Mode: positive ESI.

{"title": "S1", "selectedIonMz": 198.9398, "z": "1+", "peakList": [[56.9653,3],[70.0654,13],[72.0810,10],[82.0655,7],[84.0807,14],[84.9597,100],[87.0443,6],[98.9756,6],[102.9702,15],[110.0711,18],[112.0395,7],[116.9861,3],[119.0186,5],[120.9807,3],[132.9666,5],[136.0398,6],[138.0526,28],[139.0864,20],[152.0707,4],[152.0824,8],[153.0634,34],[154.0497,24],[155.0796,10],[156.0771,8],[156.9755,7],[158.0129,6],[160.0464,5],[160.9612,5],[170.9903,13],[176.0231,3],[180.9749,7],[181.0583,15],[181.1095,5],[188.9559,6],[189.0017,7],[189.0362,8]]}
Reads as inorganic or metal-containing ion. A better scan would help confirm this. (p = 0.78). Observed at 0.3 min.

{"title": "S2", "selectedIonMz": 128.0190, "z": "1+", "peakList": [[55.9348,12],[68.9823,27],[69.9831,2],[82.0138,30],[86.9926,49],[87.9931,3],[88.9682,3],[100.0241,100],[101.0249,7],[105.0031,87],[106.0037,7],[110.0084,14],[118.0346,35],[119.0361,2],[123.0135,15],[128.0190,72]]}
Reads as magnesium adduct ion (MgC3H6NO3+). (p = 0.73). Observed at 0.2 min.

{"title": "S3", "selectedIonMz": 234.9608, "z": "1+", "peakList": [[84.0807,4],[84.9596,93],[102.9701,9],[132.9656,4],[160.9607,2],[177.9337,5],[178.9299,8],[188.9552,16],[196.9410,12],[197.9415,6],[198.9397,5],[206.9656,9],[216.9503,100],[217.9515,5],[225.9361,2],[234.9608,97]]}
Reads as inorganic or metal-containing ion. (p = 0.80). Observed at 0.2 min.

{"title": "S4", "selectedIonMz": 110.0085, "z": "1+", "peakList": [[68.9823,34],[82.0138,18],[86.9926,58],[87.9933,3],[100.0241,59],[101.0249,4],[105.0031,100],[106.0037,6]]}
Reads as magnesium adduct ion (MgC3H4NO2+). (p = 0.96). Observed at 0.2 min.

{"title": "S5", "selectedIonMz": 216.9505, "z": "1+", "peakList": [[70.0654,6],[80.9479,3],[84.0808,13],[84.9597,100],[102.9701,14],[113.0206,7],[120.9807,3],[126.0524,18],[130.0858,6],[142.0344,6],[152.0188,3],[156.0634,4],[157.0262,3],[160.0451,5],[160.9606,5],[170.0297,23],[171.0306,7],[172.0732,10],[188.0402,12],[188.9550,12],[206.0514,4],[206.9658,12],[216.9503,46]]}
Reads as inorganic or metal-containing ion. A better scan would help confirm this. (p = 0.78). Observed at 0.2 min.

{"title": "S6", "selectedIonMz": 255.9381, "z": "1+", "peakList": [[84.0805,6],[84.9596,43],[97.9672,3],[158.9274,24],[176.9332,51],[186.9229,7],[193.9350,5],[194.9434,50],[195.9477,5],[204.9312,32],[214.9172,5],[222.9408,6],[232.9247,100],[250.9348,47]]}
Reads as inorganic or metal-containing ion. (p = 0.80). Observed at 0.2 min.

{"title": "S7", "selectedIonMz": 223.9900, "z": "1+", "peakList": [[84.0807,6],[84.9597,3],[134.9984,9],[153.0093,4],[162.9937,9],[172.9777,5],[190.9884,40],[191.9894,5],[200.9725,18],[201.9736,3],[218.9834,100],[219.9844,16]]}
Reads as metal adduct ion. (p = 0.58). Observed at 0.2 min.

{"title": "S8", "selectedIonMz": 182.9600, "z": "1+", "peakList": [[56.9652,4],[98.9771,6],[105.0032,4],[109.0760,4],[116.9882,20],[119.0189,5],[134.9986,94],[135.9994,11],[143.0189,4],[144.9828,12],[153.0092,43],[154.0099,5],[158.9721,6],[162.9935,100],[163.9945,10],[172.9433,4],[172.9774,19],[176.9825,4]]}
Reads as calcium adduct ion (CaC6H2NO2Na+). (p = 0.59). Observed at 0.2 min.

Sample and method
Organism: Mus musculus
Acquired on: Q Exactive
Latitude and longitude as deposited: 42.06 N, 87.67 W
Extract: methanol-water (1:1)
Sleep: ad libitum
Method: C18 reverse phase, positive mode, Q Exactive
Strain: C57BL/6N
Treatment: MV
Time: post stress
Material: stool
Project: ONR Primary - Stool
